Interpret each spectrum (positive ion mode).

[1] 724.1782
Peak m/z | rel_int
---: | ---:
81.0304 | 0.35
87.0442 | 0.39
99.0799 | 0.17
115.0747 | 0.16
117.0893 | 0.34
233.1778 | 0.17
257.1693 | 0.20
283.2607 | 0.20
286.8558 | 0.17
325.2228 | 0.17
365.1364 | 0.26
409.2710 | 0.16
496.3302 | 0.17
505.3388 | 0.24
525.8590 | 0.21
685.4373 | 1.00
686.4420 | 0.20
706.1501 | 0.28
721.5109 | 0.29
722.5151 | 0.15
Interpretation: By mass alone: 115.0747 C6H11O2+, 99.0799 C6H11O+, 87.0442 C4H7O2+. RT = 10.7 min

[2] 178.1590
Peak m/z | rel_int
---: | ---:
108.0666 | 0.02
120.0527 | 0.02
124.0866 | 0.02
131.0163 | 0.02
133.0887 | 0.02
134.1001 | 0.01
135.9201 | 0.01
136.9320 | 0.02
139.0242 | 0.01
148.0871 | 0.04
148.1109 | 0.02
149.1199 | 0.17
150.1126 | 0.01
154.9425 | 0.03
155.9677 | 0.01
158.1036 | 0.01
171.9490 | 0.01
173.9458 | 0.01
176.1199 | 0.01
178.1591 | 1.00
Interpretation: Likely formula C12H19N ([M+H]+, ion C12H20N+). Confidence 0.86. RT = 11.1 min.
Ranked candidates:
- triethyl(phenyl)azanium, CC[N+](CC)(CC)c1ccccc1 as [M]+ 0.16
- 5-ethyl-N-methyl-2-propan-2-ylaniline, CCc1ccc(C(C)C)c(NC)c1 as [M+H]+ 0.06
- N-ethyl-2,3,5,6-tetramethylaniline, CCNc1c(C)c(C)cc(C)c1C as [M+H]+ 0.06
- something else 0.72
Peaks:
- 178.1591: C12H20N+ (precursor)
- 149.1199: C10H15N+•
- 148.1109: C10H14N+

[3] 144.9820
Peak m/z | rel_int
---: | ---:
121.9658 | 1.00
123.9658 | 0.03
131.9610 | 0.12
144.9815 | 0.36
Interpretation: Likely inorganic or metal-containing ion. Confidence 0.80. RT = 11.0 min

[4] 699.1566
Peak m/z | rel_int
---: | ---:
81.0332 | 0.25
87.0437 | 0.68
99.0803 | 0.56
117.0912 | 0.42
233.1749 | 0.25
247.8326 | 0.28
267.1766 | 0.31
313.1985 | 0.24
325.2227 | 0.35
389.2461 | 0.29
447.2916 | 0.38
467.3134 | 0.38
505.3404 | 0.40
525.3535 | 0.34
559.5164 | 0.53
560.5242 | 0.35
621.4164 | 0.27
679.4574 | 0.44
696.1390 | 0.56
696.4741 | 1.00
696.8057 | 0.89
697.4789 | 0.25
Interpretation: By mass alone: 117.0912 C6H13O2+, 99.0803 C6H11O+, 87.0437 C4H7O2+, 81.0332 C5H5O+. RT = 10.5 min

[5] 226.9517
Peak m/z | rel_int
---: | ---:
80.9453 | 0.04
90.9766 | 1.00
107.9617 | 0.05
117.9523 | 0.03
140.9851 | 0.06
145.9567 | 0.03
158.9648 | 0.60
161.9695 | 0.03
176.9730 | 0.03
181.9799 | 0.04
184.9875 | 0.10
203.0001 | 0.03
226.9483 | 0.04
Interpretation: Likely inorganic or metal-containing ion. Confidence 0.80. RT = 10.9 min

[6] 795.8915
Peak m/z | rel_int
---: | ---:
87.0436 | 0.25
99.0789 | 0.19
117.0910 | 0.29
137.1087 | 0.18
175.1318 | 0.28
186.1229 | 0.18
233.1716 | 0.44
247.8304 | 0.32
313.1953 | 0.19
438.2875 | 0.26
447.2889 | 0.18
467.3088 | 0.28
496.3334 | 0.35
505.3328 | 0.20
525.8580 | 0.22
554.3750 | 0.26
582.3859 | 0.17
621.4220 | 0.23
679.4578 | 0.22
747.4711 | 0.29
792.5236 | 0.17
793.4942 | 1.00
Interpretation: By mass alone: 117.0910 C6H13O2+, 87.0436 C4H7O2+. RT = 10.4 min

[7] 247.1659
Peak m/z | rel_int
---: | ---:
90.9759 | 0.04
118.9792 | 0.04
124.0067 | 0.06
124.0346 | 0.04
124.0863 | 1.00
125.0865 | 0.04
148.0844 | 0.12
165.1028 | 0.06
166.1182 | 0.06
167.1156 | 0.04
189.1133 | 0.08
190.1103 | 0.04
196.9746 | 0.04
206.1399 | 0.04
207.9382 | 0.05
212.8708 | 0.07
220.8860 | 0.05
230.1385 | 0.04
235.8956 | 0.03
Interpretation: The ion is C12H19N6+. A better scan would help confirm this. Confidence 0.97. RT = 11.1 min.
Peaks:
- 189.1133: C10H13N4+
- 124.0863: C6H10N3+

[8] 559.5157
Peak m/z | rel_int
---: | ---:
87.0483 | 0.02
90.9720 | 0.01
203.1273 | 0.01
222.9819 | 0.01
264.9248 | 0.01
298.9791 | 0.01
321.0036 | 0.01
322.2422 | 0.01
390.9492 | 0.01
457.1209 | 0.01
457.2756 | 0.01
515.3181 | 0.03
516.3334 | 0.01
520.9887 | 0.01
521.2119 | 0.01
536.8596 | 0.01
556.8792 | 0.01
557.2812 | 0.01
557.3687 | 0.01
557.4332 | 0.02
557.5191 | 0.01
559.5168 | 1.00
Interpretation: The ion is C34H68N2NaO2+. This ion alone may not settle the call. RT = 10.4 min

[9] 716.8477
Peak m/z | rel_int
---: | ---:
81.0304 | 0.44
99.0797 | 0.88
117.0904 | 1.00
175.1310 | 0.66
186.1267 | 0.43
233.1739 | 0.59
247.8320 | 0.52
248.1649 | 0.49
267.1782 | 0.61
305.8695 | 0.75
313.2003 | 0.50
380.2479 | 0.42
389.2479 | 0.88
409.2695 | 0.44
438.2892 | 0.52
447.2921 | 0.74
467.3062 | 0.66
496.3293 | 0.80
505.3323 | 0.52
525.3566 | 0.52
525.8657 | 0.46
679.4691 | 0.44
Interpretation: By mass alone: 117.0904 C6H13O2+. RT = 10.9 min

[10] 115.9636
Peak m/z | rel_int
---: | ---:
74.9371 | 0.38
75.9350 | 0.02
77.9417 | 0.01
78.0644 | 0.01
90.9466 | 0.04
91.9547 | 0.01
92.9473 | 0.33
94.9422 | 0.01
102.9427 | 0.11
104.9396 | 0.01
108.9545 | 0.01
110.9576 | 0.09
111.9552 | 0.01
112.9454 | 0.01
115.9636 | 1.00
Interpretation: Likely inorganic or metal-containing ion. Confidence 0.80. RT = 11.1 min

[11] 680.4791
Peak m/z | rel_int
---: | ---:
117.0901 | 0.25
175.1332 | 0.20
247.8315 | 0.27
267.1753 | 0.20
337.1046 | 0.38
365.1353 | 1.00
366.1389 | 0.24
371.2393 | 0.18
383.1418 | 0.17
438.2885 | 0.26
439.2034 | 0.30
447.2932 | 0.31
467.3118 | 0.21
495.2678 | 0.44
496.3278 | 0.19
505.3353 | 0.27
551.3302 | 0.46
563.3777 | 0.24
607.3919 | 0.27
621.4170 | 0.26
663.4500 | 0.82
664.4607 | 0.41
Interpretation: Tentative composition C42H67NO4P+. RT = 10.3 min

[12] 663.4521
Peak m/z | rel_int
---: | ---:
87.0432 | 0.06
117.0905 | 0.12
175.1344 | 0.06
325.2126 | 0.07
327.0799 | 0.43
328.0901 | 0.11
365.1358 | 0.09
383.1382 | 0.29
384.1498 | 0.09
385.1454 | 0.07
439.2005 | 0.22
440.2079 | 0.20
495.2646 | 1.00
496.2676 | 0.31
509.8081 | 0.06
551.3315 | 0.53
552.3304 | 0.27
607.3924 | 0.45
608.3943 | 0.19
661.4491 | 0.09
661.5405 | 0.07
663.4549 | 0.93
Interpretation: [M+H]+ of C42H63O4P, probably Tris(2,4-di-tert-butylphenyl)phosphate, CC(C)(C)c1ccc(OP(=O)(Oc2ccc(C(C)(C)C)cc2C(C)(C)C)Oc2ccc(C(C)(C)C)cc2C(C)(C)C)c(C(C)(C)C)c1. RT = 10.3 min

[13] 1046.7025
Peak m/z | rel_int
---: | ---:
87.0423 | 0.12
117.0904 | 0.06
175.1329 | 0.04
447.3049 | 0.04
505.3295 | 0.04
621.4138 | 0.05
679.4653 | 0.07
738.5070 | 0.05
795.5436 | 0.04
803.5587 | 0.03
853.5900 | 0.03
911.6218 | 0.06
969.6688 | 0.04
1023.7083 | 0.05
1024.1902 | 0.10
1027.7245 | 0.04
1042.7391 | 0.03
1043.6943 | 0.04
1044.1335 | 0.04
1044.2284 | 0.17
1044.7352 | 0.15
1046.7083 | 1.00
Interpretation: By mass alone: 117.0904 C6H13O2+. RT = 10.5 min

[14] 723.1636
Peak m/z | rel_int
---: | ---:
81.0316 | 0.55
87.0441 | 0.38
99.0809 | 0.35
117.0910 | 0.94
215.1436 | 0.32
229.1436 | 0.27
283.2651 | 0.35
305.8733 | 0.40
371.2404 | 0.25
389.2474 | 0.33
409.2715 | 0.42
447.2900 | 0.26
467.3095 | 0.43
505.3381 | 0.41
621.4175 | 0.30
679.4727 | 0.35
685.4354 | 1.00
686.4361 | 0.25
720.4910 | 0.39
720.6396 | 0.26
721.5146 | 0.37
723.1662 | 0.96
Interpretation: By mass alone: 117.0910 C6H13O2+, 87.0441 C4H7O2+. RT = 10.8 min

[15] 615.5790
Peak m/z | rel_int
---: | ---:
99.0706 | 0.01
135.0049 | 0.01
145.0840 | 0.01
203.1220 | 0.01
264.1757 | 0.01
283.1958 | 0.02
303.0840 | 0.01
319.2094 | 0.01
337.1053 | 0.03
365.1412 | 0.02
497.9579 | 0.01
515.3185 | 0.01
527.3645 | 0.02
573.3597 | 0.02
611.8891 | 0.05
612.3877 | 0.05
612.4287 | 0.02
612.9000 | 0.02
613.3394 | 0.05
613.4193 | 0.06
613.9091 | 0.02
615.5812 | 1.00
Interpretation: Tentative composition C38H76N2NaO2+. This ion alone may not settle the call. RT = 10.8 min

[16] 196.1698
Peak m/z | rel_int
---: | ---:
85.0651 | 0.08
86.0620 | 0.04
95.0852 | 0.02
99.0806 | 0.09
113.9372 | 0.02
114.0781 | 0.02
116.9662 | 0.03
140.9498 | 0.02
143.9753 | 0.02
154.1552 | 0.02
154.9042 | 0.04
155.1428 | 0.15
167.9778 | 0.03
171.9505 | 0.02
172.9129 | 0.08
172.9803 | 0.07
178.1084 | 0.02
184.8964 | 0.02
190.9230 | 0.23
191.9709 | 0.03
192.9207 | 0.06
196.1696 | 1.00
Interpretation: The ion is C12H22NO+. A better scan would help confirm this. RT = 11.1 min

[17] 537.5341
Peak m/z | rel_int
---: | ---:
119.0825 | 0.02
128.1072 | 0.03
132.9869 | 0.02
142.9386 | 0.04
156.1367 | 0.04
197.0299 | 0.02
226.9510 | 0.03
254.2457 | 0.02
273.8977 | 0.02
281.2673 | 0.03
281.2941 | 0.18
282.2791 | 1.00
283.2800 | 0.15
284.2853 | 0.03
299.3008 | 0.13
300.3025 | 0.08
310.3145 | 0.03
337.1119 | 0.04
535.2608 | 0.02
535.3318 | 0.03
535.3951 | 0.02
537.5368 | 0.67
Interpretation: Tentatively N-[2-(hexadecanoylamino)ethyl]hexadecanamide, CCCCCCCCCCCCCCCC(=O)NCCNC(=O)CCCCCCCCCCCCCCC or a related isomer (C34H68N2O2, [M+H]+). A better scan would help confirm this. Confidence 0.70. RT = 10.4 min.
Ranked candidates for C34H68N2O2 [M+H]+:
- N-[2-(hexadecanoylamino)ethyl]hexadecanamide, CCCCCCCCCCCCCCCC(=O)NCCNC(=O)CCCCCCCCCCCCCCC 0.70
- something else 0.30
Peaks:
- 537.5368: C34H69N2O2+ (precursor)
- 282.2791: C18H36NO+
- 281.2941: C18H37N2+

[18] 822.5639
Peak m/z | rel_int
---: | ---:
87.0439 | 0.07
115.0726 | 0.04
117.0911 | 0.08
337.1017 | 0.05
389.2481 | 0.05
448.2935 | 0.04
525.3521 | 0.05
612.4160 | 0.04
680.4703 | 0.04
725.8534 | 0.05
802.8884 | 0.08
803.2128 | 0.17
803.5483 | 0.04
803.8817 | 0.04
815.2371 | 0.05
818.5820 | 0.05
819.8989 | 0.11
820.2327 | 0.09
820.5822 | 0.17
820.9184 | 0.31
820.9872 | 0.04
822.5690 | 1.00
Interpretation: By mass alone: 117.0911 C6H13O2+, 87.0439 C4H7O2+. RT = 10.8 min

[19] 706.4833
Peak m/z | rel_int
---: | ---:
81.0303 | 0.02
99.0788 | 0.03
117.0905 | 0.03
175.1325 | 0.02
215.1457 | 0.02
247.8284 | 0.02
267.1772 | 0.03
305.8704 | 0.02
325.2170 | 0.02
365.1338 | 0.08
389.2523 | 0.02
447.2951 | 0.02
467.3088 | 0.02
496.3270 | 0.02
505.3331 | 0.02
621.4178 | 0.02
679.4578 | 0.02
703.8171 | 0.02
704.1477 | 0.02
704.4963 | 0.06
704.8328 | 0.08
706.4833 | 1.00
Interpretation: By mass alone: 117.0905 C6H13O2+. RT = 10.5 min

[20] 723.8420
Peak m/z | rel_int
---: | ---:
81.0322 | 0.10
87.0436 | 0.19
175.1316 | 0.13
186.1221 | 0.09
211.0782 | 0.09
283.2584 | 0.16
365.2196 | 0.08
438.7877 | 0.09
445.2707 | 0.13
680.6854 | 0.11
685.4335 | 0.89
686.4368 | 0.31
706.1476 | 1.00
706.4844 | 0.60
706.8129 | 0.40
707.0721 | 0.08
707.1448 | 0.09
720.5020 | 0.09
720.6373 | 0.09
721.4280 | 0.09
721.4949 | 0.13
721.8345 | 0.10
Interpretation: Mass differences fit NH3 to 706.8129. By mass alone: 87.0436 C4H7O2+. RT = 10.6 min

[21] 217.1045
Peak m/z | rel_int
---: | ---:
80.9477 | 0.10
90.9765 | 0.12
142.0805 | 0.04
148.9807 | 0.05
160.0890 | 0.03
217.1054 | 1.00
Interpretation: Likely inorganic or metal-containing ion. A better scan would help confirm this. Confidence 0.78. RT = 11.0 min

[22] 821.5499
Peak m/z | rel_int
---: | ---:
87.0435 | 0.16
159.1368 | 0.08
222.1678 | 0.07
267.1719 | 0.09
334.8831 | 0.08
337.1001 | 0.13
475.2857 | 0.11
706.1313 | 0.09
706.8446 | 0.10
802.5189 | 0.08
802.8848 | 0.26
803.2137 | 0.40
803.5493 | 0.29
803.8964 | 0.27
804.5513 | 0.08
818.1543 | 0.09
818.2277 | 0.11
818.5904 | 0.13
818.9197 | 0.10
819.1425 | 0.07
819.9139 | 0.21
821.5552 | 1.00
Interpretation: By mass alone: 87.0435 C4H7O2+. RT = 10.5 min

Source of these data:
Species: Homo sapiens
Mass spectrometer: maXis
Preparation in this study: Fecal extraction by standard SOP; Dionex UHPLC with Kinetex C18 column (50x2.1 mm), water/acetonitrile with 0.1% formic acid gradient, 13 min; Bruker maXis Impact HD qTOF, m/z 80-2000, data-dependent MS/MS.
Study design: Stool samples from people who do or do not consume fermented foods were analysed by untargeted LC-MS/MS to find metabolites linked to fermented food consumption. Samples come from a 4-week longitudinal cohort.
Sample metadata: material: feces
Dataset: Danone fermentation study
Accession: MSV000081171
